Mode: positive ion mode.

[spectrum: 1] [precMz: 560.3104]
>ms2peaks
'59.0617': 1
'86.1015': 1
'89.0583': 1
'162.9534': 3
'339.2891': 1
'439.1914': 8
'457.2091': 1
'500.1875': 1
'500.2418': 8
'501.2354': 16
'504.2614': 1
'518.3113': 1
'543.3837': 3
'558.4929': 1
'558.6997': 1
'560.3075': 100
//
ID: Best ion formula, uncertain: C26H52KNO7P+. A better scan would help confirm this. Observed at 1.7 min.

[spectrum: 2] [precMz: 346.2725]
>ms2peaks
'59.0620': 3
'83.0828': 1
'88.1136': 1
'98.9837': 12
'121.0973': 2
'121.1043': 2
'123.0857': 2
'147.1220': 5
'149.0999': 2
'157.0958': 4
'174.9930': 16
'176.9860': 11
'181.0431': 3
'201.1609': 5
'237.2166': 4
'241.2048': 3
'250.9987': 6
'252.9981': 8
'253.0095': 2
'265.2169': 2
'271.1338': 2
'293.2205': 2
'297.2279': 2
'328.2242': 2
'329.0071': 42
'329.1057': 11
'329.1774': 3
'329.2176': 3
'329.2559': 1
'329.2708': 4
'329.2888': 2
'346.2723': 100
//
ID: Best ion formula, uncertain: C22H36NO2+. A better scan would help confirm this. Observed at 1.6 min.

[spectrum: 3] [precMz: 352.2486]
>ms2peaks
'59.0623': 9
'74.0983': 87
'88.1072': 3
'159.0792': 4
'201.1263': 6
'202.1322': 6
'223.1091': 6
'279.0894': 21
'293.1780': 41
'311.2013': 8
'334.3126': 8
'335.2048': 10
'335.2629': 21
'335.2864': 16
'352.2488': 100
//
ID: Composition C20H34NO4+; not identified further. A better scan would help confirm this. Observed at 1.7 min.

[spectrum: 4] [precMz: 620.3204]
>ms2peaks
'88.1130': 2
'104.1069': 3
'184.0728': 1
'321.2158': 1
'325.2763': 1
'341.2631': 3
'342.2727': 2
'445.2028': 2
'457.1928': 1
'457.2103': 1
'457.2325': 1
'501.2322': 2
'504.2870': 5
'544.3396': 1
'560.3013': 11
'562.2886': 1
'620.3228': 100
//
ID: Mass differences fit C2H4O2 to 560.3013. Fragments with one fitting formula: 104.1069 C5H14NO+. Observed at 1.8 min.

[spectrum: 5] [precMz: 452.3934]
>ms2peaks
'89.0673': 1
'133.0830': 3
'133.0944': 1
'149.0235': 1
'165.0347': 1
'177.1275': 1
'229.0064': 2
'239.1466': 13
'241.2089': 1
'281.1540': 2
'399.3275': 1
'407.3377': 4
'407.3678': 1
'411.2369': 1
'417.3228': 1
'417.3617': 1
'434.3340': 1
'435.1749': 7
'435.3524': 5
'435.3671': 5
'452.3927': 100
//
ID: Likely formula C24H50O6 ([M+NH4]+, ion C24H54NO6+). Observed at 1.7 min.

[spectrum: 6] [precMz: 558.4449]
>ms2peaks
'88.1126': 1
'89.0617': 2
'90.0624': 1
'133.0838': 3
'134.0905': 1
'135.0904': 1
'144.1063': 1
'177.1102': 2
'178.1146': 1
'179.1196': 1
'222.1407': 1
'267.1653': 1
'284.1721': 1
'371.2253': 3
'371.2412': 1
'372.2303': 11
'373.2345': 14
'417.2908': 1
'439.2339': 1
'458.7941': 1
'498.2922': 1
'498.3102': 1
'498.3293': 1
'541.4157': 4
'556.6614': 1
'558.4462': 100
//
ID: Best ion formula, uncertain: C28H62NO9+. The selected precursor is its M+2 isotope peak. Observed at 1.6 min.

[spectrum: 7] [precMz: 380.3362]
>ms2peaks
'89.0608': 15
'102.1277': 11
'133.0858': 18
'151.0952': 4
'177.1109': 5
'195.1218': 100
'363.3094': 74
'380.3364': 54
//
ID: [M+NH4]+ of C20H42O5; probably 3,6,9,12-Tetraoxatetracosan-1-ol, CCCCCCCCCCCCOCCOCCOCCOCCO or a near isomer. Likely class: Organooxygen compounds. Observed at 1.7 min.
Peaks:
  380.3364: C20H46NO5+ (precursor)
  363.3094: C20H43O5+
  195.1218: C8H19O5+
Ranked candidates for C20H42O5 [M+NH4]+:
  3,6,9,12-Tetraoxatetracosan-1-ol, CCCCCCCCCCCCOCCOCCOCCOCCO (0.79)
  2-[2-[2-[2-(3-methylundecoxy)ethoxy]ethoxy]ethoxy]ethanol, CCCCCCCCC(C)CCOCCOCCOCCOCCO (0.04)
  other (0.17)

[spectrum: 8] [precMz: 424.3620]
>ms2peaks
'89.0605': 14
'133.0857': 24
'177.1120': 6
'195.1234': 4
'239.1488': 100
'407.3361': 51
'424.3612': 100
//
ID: [M+NH4]+ of C22H46O6; probably Laureth-5, CCCCCCCCCCCCOCCOCCOCCOCCOCCO or a near isomer. Observed at 1.7 min.
Peaks:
  424.3612: C22H50NO6+ (precursor)
  407.3361: C22H47O6+
  239.1488: C10H23O6+
Ranked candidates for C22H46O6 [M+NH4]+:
  Laureth-5, CCCCCCCCCCCCOCCOCCOCCOCCOCCO (0.78)
  CCCCCCCCCCC(C)OCCOCCOCCOCCOCCO (0.04)
  other (0.18)

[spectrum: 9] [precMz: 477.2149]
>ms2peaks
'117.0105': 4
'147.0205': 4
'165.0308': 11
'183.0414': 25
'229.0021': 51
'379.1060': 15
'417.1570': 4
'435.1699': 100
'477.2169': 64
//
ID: Best ion formula, uncertain: C22H39O7P2+. Likely class: Benzene and substituted derivatives. Observed at 1.8 min.
Peaks:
  477.2169: C22H39O7P2+ (precursor)
  435.1699: C19H33O7P2+
  379.1060: C15H25O7P2+
  229.0021: C5H11O6P2+
  165.0308: C5H10O4P+
  147.0205: C5H8O3P+

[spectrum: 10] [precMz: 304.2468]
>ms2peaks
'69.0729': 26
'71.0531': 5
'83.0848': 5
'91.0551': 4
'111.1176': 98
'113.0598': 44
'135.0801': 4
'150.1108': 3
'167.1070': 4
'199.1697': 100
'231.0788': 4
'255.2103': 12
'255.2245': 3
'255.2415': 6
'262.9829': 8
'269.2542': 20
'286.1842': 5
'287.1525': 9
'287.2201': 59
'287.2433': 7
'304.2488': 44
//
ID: [M+NH4]+ of C16H30O4, probably 2,2,4-Trimethyl-1,3-pentadienol diisobutyrate, CC(C)C(=O)OCC(C)(C)C(OC(=O)C(C)C)C(C)C. Observed at 1.6 min.
Peaks:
  304.2488: C16H34NO4+ (precursor)
  287.2201: C16H31O4+
  199.1697: C12H23O2+
  113.0598: C6H9O2+
  111.1176: C8H15+
  83.0848: C6H11+
Ranked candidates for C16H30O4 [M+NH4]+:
  2,2,4-Trimethyl-1,3-pentadienol diisobutyrate, CC(C)C(=O)OCC(C)(C)C(OC(=O)C(C)C)C(C)C (0.85)
  other (0.15)

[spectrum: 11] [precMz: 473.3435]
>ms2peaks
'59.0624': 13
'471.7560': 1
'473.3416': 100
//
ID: Composition C24H50NaO7+; not identified further. Another ion of the same compound would help confirm this. Observed at 1.7 min.

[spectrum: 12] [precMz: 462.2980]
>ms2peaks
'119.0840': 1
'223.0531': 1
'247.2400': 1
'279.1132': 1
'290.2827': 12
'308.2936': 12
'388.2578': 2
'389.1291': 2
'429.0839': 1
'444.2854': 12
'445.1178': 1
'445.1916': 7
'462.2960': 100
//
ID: Mass differences fit H2O to 444.2854. Candidate ion formulas, none certain: C23H45NO6P+ 0.81; C25H40N3O5+ 0.13. Top candidate: [M+H]+ of C23H44NO6P. Assuming C23H45NO6P+: peaks explained: 444.2854 C23H43NO5P+, 388.2578 C20H39NO4P+, 308.2936 C20H38NO+, 290.2827 C20H36N+, 247.2400 C18H31+. Observed at 1.7 min.

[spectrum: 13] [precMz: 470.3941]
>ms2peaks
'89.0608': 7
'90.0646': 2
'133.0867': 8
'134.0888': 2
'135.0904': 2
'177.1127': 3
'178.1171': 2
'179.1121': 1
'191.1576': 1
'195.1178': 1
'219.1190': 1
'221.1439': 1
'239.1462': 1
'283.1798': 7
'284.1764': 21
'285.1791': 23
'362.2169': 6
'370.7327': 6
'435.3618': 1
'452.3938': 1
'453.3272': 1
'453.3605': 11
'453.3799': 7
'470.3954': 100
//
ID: Best ion formula, uncertain: C24H54NO7+. The selected precursor is its M+2 isotope peak. Observed at 1.7 min.

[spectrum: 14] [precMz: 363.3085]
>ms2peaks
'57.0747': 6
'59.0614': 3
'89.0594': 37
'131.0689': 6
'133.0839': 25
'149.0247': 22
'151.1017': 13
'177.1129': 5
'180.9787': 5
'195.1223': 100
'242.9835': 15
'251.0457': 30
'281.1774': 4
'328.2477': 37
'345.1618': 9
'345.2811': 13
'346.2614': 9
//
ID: Composition C20H43O5+; not identified further. A better scan would help confirm this. Observed at 1.8 min.

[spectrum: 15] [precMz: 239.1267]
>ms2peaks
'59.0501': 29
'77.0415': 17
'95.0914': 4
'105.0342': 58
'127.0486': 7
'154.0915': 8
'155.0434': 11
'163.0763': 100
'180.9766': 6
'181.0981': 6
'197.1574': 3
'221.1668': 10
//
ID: Composition C13H19O4+; not identified further. A better scan would help confirm this. Observed at 1.6 min.

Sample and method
Sample origin: Mus musculus
Time: 16 weeks of age
Treatment: control diet
Material: sciatic nerve
Strain: C57BL/6
Project: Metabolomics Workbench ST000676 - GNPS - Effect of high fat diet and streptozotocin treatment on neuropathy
